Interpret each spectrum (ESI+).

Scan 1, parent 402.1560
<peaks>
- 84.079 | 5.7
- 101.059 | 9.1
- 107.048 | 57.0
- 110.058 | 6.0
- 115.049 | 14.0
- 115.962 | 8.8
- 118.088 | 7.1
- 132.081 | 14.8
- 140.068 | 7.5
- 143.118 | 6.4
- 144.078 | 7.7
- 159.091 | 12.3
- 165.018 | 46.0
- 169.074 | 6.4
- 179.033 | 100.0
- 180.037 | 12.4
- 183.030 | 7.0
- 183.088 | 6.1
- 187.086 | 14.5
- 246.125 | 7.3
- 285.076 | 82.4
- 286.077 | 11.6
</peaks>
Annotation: Fragments with one fitting formula: 159.091 C10H11N2+, 143.118 C7H15N2O+, 115.049 C4H7N2O2+, 101.059 C5H9O2+. No confident formula. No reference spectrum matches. Retention time: 199 s.

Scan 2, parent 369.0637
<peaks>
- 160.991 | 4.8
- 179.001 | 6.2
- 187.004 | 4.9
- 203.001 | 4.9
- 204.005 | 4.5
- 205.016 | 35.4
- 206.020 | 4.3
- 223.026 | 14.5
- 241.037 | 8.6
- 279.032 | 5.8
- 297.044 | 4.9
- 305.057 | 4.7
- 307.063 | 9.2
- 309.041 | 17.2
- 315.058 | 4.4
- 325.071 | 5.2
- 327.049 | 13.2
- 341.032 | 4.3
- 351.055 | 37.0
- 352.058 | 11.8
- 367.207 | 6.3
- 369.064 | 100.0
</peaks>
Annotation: Neutral losses: C2H4 to 341.032, CO2 to 325.071, C2H4O2 to 309.041. No confident formula. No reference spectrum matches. Retention time: 246 s.

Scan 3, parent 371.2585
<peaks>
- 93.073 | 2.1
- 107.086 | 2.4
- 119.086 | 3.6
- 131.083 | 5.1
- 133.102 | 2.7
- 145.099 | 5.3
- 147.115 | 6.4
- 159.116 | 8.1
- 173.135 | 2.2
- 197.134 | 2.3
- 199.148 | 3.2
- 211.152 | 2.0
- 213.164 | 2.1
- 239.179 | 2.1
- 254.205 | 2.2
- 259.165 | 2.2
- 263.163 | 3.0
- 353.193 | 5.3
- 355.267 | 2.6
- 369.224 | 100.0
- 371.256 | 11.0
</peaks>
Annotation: Composition C24H35O3+; not identified further. This scan alone may not settle the call. Some main peaks are unassigned, so the spectrum may be mixed. Retention time: 271 s.

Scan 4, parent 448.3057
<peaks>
- 162.054 | 5.9 C9H8NO2+
- 190.119 | 6.1
- 287.193 | 4.7
- 386.267 | 6.0 C24H36NO3+
- 393.275 | 5.1
- 445.265 | 5.1
- 448.305 | 100.0 C26H42NO5+ precursor
</peaks>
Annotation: Tentative composition C26H42NO5+. Confidence 0.70. Retention time: 277 s.

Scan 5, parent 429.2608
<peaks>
- 81.069 | 8.9 C6H9+
- 143.085 | 6.2 C11H11+
- 145.100 | 17.7 C11H13+
- 147.117 | 14.5 C11H15+
- 159.114 | 9.8
- 163.108 | 10.4 C9H16NaO+
- 173.132 | 8.5 C13H17+
- 175.112 | 8.2 C12H15O+
- 177.127 | 7.3 C12H17O+
- 183.117 | 7.5
- 197.131 | 5.9 C15H17+
- 211.148 | 7.4 C16H19+
- 227.145 | 7.3
- 335.239 | 8.3
- 353.249 | 18.5
- 354.249 | 7.3
- 371.259 | 19.1
- 389.267 | 81.6 C24H37O4+
- 390.273 | 25.0
- 427.220 | 7.4
- 427.244 | 7.0
- 429.261 | 100.0 C24H38NaO5+ precursor
</peaks>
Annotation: [M+Na]+ of C24H38O5; a weak lead is CC(CCC(=O)O)C1CCC2C3C(=O)C(O)C4CC(O)CCC4(C)C3CCC12C or something close to it. Likely class: Steroids and steroid derivatives. Confidence 0.54. Retention time: 307 s.

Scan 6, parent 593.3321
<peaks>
- 124.075 | 6.6 C7H10NO+
- 164.071 | 2.8
- 180.101 | 100.0 C10H14NO2+
- 181.104 | 13.0
- 303.170 | 51.6 C17H23N2O3+
- 304.173 | 10.6
- 343.165 | 11.4 C19H23N2O4+
- 344.173 | 10.4 C22H22N3O+
- 468.247 | 9.2 C26H34N3O5+
- 469.252 | 4.4
</peaks>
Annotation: [M+H]+ of C33H44N4O6; best candidate, uncertain: Urobilinogen, CCC1=C(C)C(Cc2[nH]c(Cc3[nH]c(CC4NC(=O)C(C)=C4CC)c(C)c3CCC(=O)O)c(CCC(=O)O)c2C)NC1=O. Likely class: Tetrapyrroles and derivatives. Confidence 0.65. Retention time: 315 s.
Ranked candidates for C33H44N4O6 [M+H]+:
  0.65 Urobilinogen, CCC1=C(C)C(Cc2[nH]c(Cc3[nH]c(CC4NC(=O)C(C)=C4CC)c(C)c3CCC(=O)O)c(CCC(=O)O)c2C)NC1=O
  0.06 CCC1=C(C)C(Cc2[nH]c(Cc3[nH]c(CC4NC(=O)C(CC)=C4C)c(C)c3CCC(=O)O)c(CCC(=O)O)c2C)NC1=O
  0.29 other

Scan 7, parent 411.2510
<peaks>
- 91.054 | 5.1 C7H7+
- 104.060 | 3.0
- 107.086 | 10.8 C8H11+
- 115.054 | 2.8
- 117.066 | 2.9
- 119.085 | 100.0 C9H11+
- 133.067 | 2.6
- 135.080 | 11.2 C9H11O+
- 411.248 | 5.2 C24H36NaO4+ precursor
</peaks>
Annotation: Tentative composition C24H36NaO4+. This scan alone may not settle the call. Confidence 0.77. Retention time: 342 s.

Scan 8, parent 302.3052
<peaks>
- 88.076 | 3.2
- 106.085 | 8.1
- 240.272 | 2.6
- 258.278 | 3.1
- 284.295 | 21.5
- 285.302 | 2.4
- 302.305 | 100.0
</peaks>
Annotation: Composition C18H40NO2+; not identified further. Retention time: 346 s.

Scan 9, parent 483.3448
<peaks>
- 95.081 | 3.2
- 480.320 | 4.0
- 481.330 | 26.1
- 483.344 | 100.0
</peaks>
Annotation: Composition C29H48NaO4+; not identified further. This ion alone may not settle the call. Retention time: 380 s.

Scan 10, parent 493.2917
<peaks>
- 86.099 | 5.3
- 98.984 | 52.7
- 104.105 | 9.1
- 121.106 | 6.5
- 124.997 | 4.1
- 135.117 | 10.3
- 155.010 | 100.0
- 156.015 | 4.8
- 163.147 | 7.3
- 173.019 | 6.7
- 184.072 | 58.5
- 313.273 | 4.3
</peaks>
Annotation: Fragments with one fitting formula: 163.147 C12H19+, 135.117 C10H15+. No confident formula. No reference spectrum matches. Retention time: 393 s.

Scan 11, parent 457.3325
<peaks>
- 107.085 | 16.9 C8H11+
- 121.100 | 25.7 C9H13+
- 133.099 | 26.4
- 135.117 | 15.3 C10H15+
- 147.114 | 21.3
- 149.131 | 49.0 C11H17+
- 159.117 | 18.7 C12H15+
- 161.132 | 34.5 C12H17+
- 171.116 | 24.1 C13H15+
- 173.130 | 16.6
- 175.147 | 38.1 C13H19+
- 177.163 | 100.0 C13H21+
- 178.165 | 19.6
- 185.132 | 22.1 C14H17+
- 189.164 | 40.1 C14H21+
- 199.149 | 29.9
- 201.162 | 17.1 C15H21+
- 203.143 | 41.3 C14H19O+
- 203.178 | 16.4 C15H23+
- 217.158 | 29.9 C15H21O+
- 245.152 | 41.8 C16H21O2+
- 439.319 | 24.9 C29H43O3+
</peaks>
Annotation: C29H45O4+; most likely C29H44O4 as [M+H]+. No structure assigned. Confidence 0.79. Retention time: 425 s.

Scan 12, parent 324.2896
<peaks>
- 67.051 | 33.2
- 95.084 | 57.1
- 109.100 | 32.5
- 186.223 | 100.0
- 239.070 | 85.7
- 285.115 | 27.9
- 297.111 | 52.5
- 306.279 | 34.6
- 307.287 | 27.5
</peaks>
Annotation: Tentative composition C20H38NO2+. Retention time: 426 s.

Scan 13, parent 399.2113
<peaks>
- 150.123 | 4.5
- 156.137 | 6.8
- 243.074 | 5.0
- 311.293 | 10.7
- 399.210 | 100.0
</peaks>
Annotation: Tentative composition C23H31N2O2S+. This scan alone may not settle the call. Retention time: 486 s.

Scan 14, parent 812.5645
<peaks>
- 109.100 | 2.3
- 184.072 | 13.8 C5H15NO4P+
- 308.295 | 2.9
- 326.306 | 11.0
- 327.308 | 2.3
- 534.521 | 5.6 C35H68NO2+
- 535.529 | 2.6
- 552.535 | 100.0 C35H70NO3+
- 553.539 | 40.4
- 554.538 | 7.0
</peaks>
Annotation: C41H83NO12P+; most likely C41H82NO12P as [M+H]+. No structure assigned. Confidence 0.85. Retention time: 491 s.

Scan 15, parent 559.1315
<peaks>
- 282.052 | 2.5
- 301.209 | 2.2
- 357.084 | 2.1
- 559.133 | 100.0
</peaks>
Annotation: Reads as siloxane background ion. This scan alone may not settle the call. Confidence 0.93. Retention time: 495 s.

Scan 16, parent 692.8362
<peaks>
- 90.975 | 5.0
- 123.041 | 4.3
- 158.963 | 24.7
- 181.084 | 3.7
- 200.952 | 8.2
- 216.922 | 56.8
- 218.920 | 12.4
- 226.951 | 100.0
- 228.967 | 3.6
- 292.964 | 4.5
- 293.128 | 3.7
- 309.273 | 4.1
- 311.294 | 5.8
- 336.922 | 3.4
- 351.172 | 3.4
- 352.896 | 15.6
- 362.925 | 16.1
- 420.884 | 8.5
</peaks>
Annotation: Reads as inorganic or metal-containing ion. Confidence 0.80. Retention time: 676 s.

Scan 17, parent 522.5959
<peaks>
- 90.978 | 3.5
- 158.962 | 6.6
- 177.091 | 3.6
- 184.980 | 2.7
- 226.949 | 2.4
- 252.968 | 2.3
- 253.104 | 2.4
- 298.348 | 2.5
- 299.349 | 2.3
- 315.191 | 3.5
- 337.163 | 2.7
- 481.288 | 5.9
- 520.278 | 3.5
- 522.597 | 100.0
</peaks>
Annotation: Tentative composition C36H76N+. This scan alone may not settle the call. Retention time: 683 s.

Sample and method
Source: Mus musculus
Instrument: maXis
Study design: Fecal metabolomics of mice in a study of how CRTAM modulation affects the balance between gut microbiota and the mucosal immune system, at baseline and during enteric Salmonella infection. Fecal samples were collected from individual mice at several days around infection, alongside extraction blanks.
Health: healthy
Method: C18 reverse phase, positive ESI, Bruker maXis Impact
Extract: 50% methanol
Time: day 10
Material: feces
Sex: female
Treatment: Salmonella infection
Study: SEED - Mouse Fecal Samples
Repository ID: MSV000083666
